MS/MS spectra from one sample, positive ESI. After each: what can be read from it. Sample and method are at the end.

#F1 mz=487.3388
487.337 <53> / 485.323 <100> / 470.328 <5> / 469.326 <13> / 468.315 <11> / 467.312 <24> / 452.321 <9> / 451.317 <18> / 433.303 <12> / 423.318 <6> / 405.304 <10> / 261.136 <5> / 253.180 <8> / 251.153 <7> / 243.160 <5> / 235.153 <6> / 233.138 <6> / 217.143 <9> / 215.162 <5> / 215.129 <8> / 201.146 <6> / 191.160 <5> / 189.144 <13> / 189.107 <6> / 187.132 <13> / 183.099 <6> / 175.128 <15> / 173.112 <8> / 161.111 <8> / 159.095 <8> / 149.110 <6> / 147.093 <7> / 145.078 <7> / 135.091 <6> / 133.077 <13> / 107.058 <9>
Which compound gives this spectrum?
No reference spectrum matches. Candidate ion formulas, none certain: C25H47N2O7+ 0.82. The first would be C25H46N2O7 as [M+H]+. If C25H47N2O7+: main product ions: 469.326 C25H45N2O6+, 451.317 C25H43N2O5+, 253.180 C15H25O3+, 243.160 C13H23O4+, 235.153 C11H23O5+, 233.138 C11H21O5+, 217.143 C11H21O4+, 215.129 C11H19O4+, 135.091 C8H11N2+, 133.077 C8H9N2+. Precursor loses H2O to 469.326, 2 H2O to 451.317. Observed at 4.7 min.

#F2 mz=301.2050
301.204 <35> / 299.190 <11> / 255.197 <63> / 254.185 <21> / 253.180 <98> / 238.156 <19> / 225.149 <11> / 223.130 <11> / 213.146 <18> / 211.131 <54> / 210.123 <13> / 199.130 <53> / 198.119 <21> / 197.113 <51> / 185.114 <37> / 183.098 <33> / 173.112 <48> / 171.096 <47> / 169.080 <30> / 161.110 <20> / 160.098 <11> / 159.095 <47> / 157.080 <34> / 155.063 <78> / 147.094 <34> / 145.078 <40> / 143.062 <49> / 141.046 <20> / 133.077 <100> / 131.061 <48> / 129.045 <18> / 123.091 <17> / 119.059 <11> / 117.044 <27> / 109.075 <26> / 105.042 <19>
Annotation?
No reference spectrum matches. No formula scored well. Observed at 4.7 min.

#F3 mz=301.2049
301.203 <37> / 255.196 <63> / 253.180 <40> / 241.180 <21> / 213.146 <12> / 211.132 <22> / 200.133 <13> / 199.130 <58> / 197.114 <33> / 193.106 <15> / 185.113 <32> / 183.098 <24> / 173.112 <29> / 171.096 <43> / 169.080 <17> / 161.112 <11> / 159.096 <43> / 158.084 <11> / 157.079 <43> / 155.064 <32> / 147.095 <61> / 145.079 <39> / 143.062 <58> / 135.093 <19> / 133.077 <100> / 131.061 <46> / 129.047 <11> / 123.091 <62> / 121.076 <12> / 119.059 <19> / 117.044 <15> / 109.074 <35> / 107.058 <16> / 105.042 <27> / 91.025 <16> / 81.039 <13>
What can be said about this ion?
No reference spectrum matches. No formula scored well. Small ions: 123.091 C7H11N2+. Observed at 4.7 min.

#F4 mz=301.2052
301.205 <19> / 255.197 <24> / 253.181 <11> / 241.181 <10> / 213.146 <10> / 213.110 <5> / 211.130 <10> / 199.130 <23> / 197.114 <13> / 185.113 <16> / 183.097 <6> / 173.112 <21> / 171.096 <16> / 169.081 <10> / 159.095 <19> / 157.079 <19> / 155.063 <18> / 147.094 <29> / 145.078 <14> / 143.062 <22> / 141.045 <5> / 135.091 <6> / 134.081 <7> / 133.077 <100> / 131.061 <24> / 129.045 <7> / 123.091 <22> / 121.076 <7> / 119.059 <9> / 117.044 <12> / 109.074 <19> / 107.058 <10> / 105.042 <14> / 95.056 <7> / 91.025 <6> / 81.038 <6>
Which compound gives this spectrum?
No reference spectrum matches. No formula scored well. Small ions: 123.091 C7H11N2+. Observed at 4.7 min.

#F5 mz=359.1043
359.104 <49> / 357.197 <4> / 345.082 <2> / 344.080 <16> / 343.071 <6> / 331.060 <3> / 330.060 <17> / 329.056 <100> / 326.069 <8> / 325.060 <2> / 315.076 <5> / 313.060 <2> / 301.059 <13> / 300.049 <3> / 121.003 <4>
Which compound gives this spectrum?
Probably not a sample metabolite as such: iron adduct ion, FeC14H25NO6+. Observed at 4.7 min.

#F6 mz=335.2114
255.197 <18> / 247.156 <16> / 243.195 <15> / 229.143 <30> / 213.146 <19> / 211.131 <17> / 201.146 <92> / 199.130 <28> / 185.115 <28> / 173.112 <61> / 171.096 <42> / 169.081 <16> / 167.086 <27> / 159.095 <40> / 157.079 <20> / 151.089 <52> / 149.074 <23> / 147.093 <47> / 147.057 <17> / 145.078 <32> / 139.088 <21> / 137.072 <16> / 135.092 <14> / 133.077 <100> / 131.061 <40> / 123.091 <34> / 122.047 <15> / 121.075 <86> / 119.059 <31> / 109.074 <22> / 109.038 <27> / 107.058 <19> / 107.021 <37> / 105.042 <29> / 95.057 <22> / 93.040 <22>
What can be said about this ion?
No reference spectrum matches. No formula scored well. Small ions: 167.086 C13H11+, 123.091 C7H11N2+. Observed at 4.7 min.

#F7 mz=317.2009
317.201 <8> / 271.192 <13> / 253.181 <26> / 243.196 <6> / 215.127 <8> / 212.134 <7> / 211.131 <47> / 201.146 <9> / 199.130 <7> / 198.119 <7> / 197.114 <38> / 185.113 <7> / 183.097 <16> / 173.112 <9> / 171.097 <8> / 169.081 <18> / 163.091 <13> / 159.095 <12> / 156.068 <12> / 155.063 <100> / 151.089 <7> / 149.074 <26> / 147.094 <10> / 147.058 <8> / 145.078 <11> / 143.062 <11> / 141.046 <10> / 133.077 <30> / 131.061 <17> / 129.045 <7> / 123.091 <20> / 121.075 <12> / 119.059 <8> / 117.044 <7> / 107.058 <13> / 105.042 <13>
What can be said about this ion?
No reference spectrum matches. No formula scored well. Small ions: 131.061 C8H7N2+, 129.045 C8H5N2+. Observed at 4.8 min.

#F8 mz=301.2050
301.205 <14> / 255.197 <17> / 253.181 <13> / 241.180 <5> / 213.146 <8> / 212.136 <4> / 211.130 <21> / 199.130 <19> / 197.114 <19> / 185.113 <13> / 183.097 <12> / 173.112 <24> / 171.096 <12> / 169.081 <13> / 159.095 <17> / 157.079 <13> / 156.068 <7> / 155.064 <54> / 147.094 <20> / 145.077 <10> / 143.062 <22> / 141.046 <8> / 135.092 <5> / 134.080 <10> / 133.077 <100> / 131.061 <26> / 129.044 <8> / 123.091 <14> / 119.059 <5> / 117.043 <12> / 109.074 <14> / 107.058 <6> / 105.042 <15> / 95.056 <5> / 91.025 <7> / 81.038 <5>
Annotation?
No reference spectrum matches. No formula scored well. Small ions: 123.091 C7H11N2+. Observed at 4.8 min.

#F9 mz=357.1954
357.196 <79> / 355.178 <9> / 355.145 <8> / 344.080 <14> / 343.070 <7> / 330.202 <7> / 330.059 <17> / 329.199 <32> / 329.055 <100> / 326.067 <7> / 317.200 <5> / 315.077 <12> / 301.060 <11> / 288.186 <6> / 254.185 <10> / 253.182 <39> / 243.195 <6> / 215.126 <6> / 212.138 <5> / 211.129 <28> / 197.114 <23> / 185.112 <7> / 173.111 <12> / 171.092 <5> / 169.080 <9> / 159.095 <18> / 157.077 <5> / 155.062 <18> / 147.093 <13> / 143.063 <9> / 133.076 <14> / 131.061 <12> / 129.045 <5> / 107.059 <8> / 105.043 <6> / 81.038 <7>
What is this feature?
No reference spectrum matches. No formula scored well. Precursor loses CO to 329.199. Small ions: 171.092 C11H11N2+, 133.076 C8H9N2+, 129.045 C8H5N2+. Observed at 4.8 min.

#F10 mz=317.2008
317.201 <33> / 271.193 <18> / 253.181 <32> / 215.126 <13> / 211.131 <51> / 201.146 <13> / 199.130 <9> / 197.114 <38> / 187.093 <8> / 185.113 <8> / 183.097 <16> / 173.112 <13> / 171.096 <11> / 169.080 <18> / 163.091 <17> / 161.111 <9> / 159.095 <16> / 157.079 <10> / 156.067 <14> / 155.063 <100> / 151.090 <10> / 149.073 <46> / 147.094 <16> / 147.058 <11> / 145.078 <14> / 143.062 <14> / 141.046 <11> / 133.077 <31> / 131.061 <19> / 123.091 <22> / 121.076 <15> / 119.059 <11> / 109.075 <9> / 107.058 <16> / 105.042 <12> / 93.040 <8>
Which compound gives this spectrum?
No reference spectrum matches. No formula scored well. Small ions: 131.061 C8H7N2+, 123.091 C7H11N2+, 121.076 C7H9N2+. Observed at 4.8 min.

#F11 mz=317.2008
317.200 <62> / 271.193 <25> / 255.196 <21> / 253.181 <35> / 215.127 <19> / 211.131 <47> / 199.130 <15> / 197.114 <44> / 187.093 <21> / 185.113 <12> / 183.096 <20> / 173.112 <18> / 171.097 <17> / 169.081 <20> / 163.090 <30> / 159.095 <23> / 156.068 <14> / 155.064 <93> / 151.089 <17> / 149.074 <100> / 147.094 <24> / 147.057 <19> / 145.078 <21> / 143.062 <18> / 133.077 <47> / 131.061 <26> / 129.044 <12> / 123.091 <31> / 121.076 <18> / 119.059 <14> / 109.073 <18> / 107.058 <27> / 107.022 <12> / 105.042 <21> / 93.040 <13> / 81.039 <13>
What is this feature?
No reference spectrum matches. No formula scored well. Small ions: 123.091 C7H11N2+, 121.076 C7H9N2+. Observed at 4.8 min.

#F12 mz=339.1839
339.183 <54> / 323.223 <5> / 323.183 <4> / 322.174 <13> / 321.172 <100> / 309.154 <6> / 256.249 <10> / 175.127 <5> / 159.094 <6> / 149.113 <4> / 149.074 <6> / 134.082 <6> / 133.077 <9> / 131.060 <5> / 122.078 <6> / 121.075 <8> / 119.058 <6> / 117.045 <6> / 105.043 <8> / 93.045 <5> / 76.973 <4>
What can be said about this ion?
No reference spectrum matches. Candidate ion formulas, none certain: C18H28ClN2O2+ 0.14; C17H28N2O3P+ 0.13. Precursor loses H2O to 321.172. Small ions: 117.045 C7H5N2+, 93.045 C5H5N2+. Observed at 4.8 min.

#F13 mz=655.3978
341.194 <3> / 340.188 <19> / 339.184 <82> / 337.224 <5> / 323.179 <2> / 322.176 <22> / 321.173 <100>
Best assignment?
Ion formula probably C40H56NaO6+. Observed at 4.8 min.

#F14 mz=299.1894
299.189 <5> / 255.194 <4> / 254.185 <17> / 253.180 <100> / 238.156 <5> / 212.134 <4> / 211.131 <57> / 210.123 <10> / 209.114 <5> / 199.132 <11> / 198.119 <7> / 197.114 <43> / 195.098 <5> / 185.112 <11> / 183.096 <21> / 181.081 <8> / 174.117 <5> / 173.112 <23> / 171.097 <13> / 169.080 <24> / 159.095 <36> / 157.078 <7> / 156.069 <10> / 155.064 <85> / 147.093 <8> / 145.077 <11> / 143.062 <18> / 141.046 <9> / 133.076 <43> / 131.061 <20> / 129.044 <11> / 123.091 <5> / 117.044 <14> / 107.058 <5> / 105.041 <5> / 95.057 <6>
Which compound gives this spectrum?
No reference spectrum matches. No formula scored well. Observed at 4.8 min.

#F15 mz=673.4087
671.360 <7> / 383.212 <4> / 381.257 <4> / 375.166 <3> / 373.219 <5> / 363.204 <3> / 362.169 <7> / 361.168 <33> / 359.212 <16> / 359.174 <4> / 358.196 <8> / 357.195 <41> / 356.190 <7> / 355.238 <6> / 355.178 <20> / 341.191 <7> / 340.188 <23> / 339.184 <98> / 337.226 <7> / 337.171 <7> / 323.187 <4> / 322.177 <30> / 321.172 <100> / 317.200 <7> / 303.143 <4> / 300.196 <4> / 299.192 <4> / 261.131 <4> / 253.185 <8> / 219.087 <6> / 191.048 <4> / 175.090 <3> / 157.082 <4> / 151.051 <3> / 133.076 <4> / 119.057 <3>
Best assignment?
Ion formula probably C40H58NaO7+. Another ion of the same compound would help confirm this. Observed at 4.8 min.

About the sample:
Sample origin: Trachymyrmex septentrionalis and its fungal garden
MS platform: impact HD
Run details: material: fungus garden; extract: dichloromethane:methanol 2:1; latitude and longitude as deposited: 34.59 N, 78.45 W
Study: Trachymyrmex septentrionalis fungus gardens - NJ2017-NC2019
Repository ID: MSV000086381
